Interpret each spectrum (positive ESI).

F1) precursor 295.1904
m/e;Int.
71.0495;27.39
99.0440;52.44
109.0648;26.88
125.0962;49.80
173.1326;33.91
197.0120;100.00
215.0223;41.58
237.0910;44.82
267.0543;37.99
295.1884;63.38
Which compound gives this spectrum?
Fragments with one fitting formula: 173.1326 C13H17+, 125.0962 C8H13O+, 109.0648 C7H9O+, 99.0440 C5H7O2+, 71.0495 C4H7O+. Retention 3.0 min.

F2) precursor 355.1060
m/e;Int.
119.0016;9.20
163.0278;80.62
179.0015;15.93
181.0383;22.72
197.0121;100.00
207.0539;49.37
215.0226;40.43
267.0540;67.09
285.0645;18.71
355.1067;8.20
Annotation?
Reads as metal adduct ion. (p = 0.88). Retention 3.1 min.

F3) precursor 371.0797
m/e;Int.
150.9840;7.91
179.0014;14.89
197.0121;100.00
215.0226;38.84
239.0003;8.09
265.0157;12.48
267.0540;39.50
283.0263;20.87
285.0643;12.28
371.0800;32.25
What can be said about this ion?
Tentative formulas, best first: C16H19O8S+ 0.24. Retention 3.1 min.

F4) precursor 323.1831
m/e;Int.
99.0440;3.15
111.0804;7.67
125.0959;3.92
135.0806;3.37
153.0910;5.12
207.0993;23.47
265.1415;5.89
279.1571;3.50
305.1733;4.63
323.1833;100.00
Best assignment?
Tentative composition C16H28NaO5+. This ion alone may not settle the call. (p = 0.65). Retention 3.2 min.
Fragment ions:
- 99.0440 C5H7O2+
- 111.0804 C7H11O+
- 125.0959 C8H13O+
- 135.0806 C9H11O+
- 153.0910 C9H13O2+
- 207.0993 C10H16NaO3+
- 265.1415 C13H22NaO4+ loss of C3H6O
- 279.1571 C14H24NaO4+ loss of C2H4O
- 305.1733 C16H26NaO4+ loss of H2O
- 323.1833 C16H28NaO5+ (precursor)

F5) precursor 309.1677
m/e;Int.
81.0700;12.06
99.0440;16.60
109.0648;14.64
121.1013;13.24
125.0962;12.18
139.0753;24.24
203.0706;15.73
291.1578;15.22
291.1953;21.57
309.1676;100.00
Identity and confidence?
Precursor loses H2O to 291.1578. Fragments with one fitting formula: 125.0962 C8H13O+, 121.1013 C9H13+, 109.0648 C7H9O+, 99.0440 C5H7O2+, 81.0700 C6H9+. Retention 3.2 min.

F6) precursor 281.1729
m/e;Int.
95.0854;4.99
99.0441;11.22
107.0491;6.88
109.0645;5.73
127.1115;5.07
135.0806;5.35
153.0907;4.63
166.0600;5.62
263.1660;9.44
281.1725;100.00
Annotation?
Fragments with one fitting formula: 127.1115 C8H15O+, 109.0645 C7H9O+, 107.0491 C7H7O+, 99.0441 C5H7O2+, 95.0854 C7H11+. Retention 3.2 min.

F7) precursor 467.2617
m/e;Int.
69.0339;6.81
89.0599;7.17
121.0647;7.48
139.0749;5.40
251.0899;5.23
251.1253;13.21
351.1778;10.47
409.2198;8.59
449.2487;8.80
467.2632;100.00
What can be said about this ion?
Tentative composition C23H40NaO8+. (p = 0.61). Retention 3.2 min.
Fragment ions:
- 69.0339 C4H5O+
- 89.0599 C4H9O2+
- 121.0647 C8H9O+
- 139.0749 C8H11O2+
- 251.0899 C11H16NaO5+
- 251.1253 C12H20NaO4+
- 351.1778 C17H28NaO6+
- 409.2198 C20H34NaO7+ loss of C3H6O
- 467.2632 C23H40NaO8+ (precursor)

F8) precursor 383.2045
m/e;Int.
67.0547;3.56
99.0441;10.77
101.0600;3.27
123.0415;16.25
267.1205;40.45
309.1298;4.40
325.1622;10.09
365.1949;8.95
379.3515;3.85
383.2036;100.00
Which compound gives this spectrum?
Tentative composition C18H32NaO7+. A better scan would help confirm this. (p = 0.78). Retention 3.2 min.
Ranked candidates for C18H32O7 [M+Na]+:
- Tributyl citrate, CCCCOC(=O)CC(O)(CC(=O)OCCCC)C(=O)OCCCC 40%
- none of these 60%
Fragment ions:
- 67.0547 C5H7+
- 99.0441 C5H7O2+
- 101.0600 C5H9O2+
- 123.0415 C5H8NaO2+
- 267.1205 C12H20NaO5+
- 309.1298 C14H22NaO6+ loss of C4H10O
- 325.1622 C15H26NaO6+ loss of C3H6O
- 383.2036 C18H32NaO7+ (precursor)

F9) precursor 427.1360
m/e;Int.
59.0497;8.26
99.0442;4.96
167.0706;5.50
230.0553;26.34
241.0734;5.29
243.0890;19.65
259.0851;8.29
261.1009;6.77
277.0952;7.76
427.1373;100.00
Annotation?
Tentative composition C21H24NaO8+. A better scan would help confirm this. (p = 0.77). Retention 3.3 min.
Ranked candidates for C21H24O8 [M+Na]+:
- armaosigenin, COc1cc(C(O)C(CO)Oc2c(OC)cc(C=CC=O)cc2OC)ccc1O 12%
- none of these 88%
Fragment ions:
- 59.0497 C3H7O+
- 99.0442 C5H7O2+
- 167.0706 C9H11O3+
- 230.0553 C11H11NaO4+•
- 427.1373 C21H24NaO8+ (precursor)

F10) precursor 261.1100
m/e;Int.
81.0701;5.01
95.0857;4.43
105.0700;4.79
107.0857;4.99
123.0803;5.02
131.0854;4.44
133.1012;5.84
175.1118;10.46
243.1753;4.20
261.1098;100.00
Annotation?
Ion C13H18NaO4+, likely [M+Na]+ of C13H18O4; structure open. A better scan would help confirm this. (p = 0.76). Retention 3.3 min.
Fragment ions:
- 81.0701 C6H9+
- 95.0857 C7H11+
- 105.0700 C8H9+
- 107.0857 C8H11+
- 123.0803 C8H11O+
- 131.0854 C10H11+
- 133.1012 C10H13+
- 175.1118 C12H15O+ loss of CH3NaO3
- 261.1098 C13H18NaO4+ (precursor)

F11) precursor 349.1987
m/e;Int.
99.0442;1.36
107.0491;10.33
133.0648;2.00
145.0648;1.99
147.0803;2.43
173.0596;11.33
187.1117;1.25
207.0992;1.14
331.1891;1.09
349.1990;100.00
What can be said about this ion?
Tentative composition C18H30NaO5+. The call may need more than this one scan. (p = 0.75). Retention 3.3 min.
Fragment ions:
- 99.0442 C5H7O2+
- 107.0491 C7H7O+
- 133.0648 C9H9O+
- 145.0648 C10H9O+
- 147.0803 C10H11O+
- 173.0596 C11H9O2+
- 187.1117 C13H15O+
- 207.0992 C10H16NaO3+
- 331.1891 C18H28NaO4+ loss of H2O
- 349.1990 C18H30NaO5+ (precursor)

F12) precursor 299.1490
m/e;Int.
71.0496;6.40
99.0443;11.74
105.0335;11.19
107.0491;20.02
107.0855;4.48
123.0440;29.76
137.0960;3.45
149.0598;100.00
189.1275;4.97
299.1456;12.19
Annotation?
[M+H]+ of C15H22O6; best candidate, uncertain: 2-[2-[2-(2-hydroxyethoxy)ethoxy]ethoxy]ethyl benzoate, O=C(OCCOCCOCCOCCO)c1ccccc1. (p = 0.64). Retention 3.4 min.
Ranked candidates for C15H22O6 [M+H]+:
- 2-[2-[2-(2-hydroxyethoxy)ethoxy]ethoxy]ethyl benzoate, O=C(OCCOCCOCCOCCO)c1ccccc1 64%
- none of these 36%
Fragment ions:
- 71.0496 C4H7O+
- 99.0443 C5H7O2+
- 105.0335 C7H5O+
- 107.0491 C7H7O+
- 107.0855 C8H11+
- 123.0440 C7H7O2+
- 149.0598 C9H9O2+
- 189.1275 C13H17O+
- 299.1456 C15H23O6+ (precursor)

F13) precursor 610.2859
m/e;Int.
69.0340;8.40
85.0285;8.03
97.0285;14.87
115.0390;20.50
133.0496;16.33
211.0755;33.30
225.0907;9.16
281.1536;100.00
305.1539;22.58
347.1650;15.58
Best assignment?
Tentatively Aceroside III, OCC1(O)COC(OCC2OC(OC3CCCCc4ccc(O)c(c4)Oc4ccc(cc4)CC3)C(O)C(O)C2O)C1O or a related isomer (C30H40O12, [M+NH4]+). (p = 0.52). Retention 3.4 min.
Ranked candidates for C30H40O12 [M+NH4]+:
- Aceroside III, OCC1(O)COC(OCC2OC(OC3CCCCc4ccc(O)c(c4)Oc4ccc(cc4)CC3)C(O)C(O)C2O)C1O 34%
- OCC1(O)COC(OCC2OC(OC3CCCCc4ccc(O)c(c4)Oc4cccc(c4)CC3)C(O)C(O)C2O)C1O 13%
- none of these 53%
Fragment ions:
- 69.0340 C4H5O+
- 85.0285 C4H5O2+
- 97.0285 C5H5O2+
- 115.0390 C5H7O3+
- 133.0496 C5H9O4+
- 211.0755 C14H11O2+
- 225.0907 C15H13O2+
- 281.1536 C19H21O2+
- 305.1539 C21H21O2+

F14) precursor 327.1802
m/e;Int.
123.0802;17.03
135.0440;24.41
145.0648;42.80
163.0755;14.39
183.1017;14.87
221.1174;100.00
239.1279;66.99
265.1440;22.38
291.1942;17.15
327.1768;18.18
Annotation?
Ion C17H27O6+, likely [M+H]+ of C17H26O6; structure open. (p = 0.80). Retention 3.4 min.
Fragment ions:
- 123.0802 C8H11O+
- 135.0440 C8H7O2+
- 145.0648 C10H9O+
- 163.0755 C10H11O2+
- 183.1017 C10H15O3+
- 221.1174 C13H17O3+
- 239.1279 C13H19O4+ loss of C4H8O2
- 265.1440 C15H21O4+ loss of C2H6O2
- 327.1768 C17H27O6+ (precursor)

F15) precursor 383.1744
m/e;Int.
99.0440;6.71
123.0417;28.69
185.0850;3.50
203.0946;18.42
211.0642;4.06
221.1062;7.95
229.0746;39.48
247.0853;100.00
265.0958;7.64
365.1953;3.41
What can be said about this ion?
Fragments with one fitting formula: 99.0440 C5H7O2+. Tentative formulas, best first: C21H29NaO3P+ 0.13; C17H27N4O4S+ 0.11. Retention 3.5 min.

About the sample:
Organism: Homo sapiens
MS platform: Q Exactive
Preparation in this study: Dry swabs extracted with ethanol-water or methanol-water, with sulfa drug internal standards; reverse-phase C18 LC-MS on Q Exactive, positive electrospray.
Time: day 7
Clinical group: Staphylococcus aureus device infection
Material: nasal cavity swab
Method: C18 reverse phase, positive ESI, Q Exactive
Treatment: bacteriophage therapy with antibiotics
Extract: ethanol-water (1:1)
Data set: Bacteriophage
Tags: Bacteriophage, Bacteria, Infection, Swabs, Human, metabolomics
